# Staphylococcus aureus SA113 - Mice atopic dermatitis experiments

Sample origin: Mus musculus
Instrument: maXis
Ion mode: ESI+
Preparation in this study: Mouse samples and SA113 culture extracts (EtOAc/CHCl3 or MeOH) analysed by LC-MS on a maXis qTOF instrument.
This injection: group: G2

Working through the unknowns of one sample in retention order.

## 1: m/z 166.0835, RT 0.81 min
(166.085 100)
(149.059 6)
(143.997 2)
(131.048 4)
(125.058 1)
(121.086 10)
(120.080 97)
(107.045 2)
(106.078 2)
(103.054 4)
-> The ion is C9H12NO2+.
Structure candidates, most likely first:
- Cinnamic acid, O=C(O)C=Cc1ccccc1 as [M+NH4]+ 0.30
- Phenylalanine, NC(Cc1ccccc1)C(=O)O as [M+H]+ 0.08
- not listed 0.62
Fragment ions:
- 166.085 = C9H12NO2+ (precursor)
- 149.059 = C9H9O2+ (loss of NH3)
- 131.048 = C9H7O+ (loss of H2O + NH3)
- 120.080 = C8H10N+ (loss of CH2O2)

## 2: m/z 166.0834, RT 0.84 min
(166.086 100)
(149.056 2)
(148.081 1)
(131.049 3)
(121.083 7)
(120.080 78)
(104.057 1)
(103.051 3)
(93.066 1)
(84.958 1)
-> Likely Phenylalanine, NC(Cc1ccccc1)C(=O)O (C9H11NO2, [M+H]+).
Structure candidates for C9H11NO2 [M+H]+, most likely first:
- Phenylalanine, NC(Cc1ccccc1)C(=O)O 0.75
- not listed 0.25
Fragment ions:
- 166.086 = C9H12NO2+ (precursor)
- 120.080 = C8H10N+ phenylalanine immonium

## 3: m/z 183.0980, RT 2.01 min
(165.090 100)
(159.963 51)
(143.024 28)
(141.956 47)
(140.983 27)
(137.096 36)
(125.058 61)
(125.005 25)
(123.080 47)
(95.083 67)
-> Losses from the precursor: H2O to 165.090, C2H4O2 to 123.080. Ranked ion formulas (unconfirmed): C8H16NaO3+ (33% of fragment height). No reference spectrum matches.

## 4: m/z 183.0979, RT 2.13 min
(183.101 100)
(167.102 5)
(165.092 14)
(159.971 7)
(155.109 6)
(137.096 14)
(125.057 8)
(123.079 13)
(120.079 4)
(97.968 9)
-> Tentative composition C6H11N6O+. This scan alone may not settle the call.

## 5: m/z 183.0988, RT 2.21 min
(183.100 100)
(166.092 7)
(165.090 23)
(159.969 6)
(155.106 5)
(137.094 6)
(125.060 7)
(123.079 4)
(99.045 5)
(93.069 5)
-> Tentative composition C10H15O3+.
Fragment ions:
- 183.100 = C10H15O3+ (precursor)
- 165.090 = C10H13O2+ (loss of H2O)
- 155.106 = C9H15O2+ (loss of CO)
- 125.060 = C7H9O2+ (loss of C3H6O)
- 123.079 = C8H11O+ (loss of C2H4O2)
- 99.045 = C5H7O2+ (loss of C5H8O)
- 93.069 = C7H9+ (loss of C3H6O3)

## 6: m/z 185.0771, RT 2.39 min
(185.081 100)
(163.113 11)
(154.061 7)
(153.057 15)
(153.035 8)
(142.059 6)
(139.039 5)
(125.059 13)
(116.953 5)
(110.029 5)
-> Losses from the precursor: C2H4O2 to 125.059. Formula: undetermined. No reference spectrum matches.

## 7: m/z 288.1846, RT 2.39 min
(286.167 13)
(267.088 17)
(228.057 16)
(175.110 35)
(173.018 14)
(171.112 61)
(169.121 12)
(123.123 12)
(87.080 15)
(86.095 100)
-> Fragments with one fitting formula: 86.095 C5H12N+. Formula: undetermined. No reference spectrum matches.

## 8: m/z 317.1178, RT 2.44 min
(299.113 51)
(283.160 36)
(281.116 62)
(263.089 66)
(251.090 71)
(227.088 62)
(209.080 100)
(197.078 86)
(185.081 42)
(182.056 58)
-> The ion is C14H21O8+. This scan alone may not settle the call. Some main peaks are unassigned, so the spectrum may be mixed.

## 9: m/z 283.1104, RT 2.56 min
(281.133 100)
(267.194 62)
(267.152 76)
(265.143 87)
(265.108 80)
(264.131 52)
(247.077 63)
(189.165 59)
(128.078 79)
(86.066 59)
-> Formula: undetermined. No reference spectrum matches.

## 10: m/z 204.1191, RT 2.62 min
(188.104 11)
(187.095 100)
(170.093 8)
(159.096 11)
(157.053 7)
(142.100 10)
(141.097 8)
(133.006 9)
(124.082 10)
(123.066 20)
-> Losses from the precursor: NH3 to 187.095. Formula: undetermined. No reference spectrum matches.

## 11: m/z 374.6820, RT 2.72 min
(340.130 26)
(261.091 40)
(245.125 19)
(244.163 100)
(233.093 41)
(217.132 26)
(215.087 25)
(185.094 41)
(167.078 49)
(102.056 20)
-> Fragments with one fitting formula: 102.056 C4H8NO2+. Formula: undetermined. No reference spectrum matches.

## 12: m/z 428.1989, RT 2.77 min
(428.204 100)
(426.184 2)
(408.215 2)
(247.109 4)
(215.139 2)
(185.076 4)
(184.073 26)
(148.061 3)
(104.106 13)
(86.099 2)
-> Fragments with one fitting formula: 104.106 C5H14NO+. Formula: undetermined. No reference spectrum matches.

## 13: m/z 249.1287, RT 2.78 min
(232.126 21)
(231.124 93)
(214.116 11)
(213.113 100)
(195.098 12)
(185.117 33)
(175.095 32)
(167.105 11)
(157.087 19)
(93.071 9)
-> Losses from the precursor: 3 H2O to 195.098. Fragments with one fitting formula: 93.071 C7H9+. Formula: undetermined. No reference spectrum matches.

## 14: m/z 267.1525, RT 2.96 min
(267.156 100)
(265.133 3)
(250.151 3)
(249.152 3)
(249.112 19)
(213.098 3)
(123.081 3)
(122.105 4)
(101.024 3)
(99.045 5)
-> The ion is C13H24NaO4+. This scan alone may not settle the call.

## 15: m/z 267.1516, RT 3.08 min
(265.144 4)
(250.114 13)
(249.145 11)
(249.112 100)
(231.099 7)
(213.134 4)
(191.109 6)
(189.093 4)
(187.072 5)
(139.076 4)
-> The ion is C13H24NaO4+.
